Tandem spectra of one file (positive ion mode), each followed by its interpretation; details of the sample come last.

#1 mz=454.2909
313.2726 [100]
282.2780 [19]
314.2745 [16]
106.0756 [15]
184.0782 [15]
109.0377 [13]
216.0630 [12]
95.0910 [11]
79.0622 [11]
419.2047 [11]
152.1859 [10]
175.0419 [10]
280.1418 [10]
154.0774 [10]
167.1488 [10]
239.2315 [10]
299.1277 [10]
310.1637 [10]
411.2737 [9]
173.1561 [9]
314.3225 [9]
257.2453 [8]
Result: Best ion formula, uncertain: C21H45NO7P+. Class: Glycerophospholipids. tR 6.7 min.
Assigned peaks: m/z 216.0630 C5H15NO6P+; m/z 282.2780 C18H36NO+; m/z 313.2726 C19H37O3+

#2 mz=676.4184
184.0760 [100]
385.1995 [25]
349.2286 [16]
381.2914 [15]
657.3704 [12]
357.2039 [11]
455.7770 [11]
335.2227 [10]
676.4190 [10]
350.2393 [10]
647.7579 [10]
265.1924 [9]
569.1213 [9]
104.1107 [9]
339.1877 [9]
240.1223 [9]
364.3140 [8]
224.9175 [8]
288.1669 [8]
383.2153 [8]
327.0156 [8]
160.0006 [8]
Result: Tentatively the lipid PS 28:2 (C34H62NO10P, [M+H]+). tR 7.3 min.
Assigned peaks: m/z 160.0006 CH7NO6P+; m/z 240.1223 C12H18NO4+; m/z 265.1924 C13H30O3P+; m/z 335.2227 C20H31O4+; m/z 385.1995 C16H34O8P+; m/z 676.4190 C34H63NO10P+ precursor

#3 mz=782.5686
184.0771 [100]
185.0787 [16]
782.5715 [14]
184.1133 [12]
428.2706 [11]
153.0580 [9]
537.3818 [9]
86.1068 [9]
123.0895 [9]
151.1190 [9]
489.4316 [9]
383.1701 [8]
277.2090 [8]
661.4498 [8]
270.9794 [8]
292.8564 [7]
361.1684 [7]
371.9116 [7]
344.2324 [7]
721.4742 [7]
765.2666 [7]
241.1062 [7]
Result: Ion formula C44H81NO8P+; adduct and structure open. tR 8.0 min.

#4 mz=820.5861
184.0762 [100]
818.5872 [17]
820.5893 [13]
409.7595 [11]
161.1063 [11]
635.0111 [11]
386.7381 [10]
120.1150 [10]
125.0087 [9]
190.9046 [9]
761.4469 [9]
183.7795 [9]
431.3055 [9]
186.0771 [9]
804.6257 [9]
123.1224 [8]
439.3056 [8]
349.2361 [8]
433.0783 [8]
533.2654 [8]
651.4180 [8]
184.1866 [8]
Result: Best ion formula, uncertain: C47H83NO8P+. tR 9.6 min.
Assigned peaks: m/z 186.0771 C8H12NO4+; m/z 349.2361 C21H33O4+

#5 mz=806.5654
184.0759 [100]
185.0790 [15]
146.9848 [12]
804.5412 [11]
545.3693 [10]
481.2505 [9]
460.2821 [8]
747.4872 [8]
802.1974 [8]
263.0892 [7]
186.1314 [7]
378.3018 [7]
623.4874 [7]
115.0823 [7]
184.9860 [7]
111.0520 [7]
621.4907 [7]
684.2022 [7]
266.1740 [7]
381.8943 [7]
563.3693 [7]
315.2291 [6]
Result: C46H81NO8P+; most likely C46H80NO8P as [M+H]+. No structure assigned. tR 10.5 min.
Assigned peaks: m/z 146.9848 C4H4O4P+; m/z 263.0892 C7H20O8P+; m/z 266.1740 C15H24NO3+; m/z 378.3018 C23H40NO3+; m/z 460.2821 C23H43NO6P+; m/z 563.3693 C29H56O8P+

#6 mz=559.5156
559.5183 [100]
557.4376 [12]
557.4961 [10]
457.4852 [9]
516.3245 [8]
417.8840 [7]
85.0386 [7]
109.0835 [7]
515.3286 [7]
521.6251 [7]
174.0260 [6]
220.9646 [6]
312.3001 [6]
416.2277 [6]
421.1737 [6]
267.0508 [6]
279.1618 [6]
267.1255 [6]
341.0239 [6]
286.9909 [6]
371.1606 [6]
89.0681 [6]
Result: Best ion formula, uncertain: C34H68N2NaO2+. Another ion of the same compound would help confirm this. tR 10.7 min.

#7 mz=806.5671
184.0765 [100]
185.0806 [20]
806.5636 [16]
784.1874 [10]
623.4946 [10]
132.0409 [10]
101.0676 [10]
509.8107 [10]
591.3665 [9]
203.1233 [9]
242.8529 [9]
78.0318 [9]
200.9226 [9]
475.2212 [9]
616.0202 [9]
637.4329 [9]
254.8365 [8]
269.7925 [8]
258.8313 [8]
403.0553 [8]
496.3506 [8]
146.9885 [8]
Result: C46H81NO8P+; most likely C46H80NO8P as [M+H]+. No structure assigned. tR 10.8 min.

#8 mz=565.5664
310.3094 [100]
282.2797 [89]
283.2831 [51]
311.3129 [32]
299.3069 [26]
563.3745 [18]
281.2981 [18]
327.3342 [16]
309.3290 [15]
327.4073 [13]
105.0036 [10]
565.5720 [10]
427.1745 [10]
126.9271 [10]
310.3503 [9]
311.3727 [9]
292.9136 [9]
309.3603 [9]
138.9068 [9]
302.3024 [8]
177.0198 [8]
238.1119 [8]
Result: Ion formula C36H73N2O2+; adduct and structure open. This scan alone may not settle the call. tR 11.0 min.
Assigned peaks: m/z 282.2797 C18H36NO+; m/z 299.3069 C18H39N2O+; m/z 310.3094 C20H40NO+; m/z 565.5720 C36H73N2O2+ precursor

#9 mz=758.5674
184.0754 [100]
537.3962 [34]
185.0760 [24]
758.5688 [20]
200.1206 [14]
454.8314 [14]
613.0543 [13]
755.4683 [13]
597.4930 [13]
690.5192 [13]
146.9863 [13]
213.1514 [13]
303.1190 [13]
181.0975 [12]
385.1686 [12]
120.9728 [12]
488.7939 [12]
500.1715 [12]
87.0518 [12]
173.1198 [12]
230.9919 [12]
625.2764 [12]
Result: C42H81NO8P+; most likely C42H80NO8P as [M+H]+. No structure assigned. tR 13.1 min.

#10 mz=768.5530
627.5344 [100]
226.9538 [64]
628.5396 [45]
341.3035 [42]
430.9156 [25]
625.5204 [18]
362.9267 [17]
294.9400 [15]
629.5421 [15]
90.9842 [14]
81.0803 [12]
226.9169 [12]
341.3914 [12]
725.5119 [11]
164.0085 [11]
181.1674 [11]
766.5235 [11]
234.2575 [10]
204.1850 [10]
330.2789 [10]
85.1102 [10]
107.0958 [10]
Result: C43H79NO8P+; most likely C43H78NO8P as [M+H]+. No structure assigned. tR 13.2 min.

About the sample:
Organism or sample type: Mus musculus
Mass spectrometer: maXis
This injection: sex: female; health: healthy; extract: ethanol-water (9:1); genotype: germ free; method: extraction ethanol-water (9:1); C18 positive ESI
Data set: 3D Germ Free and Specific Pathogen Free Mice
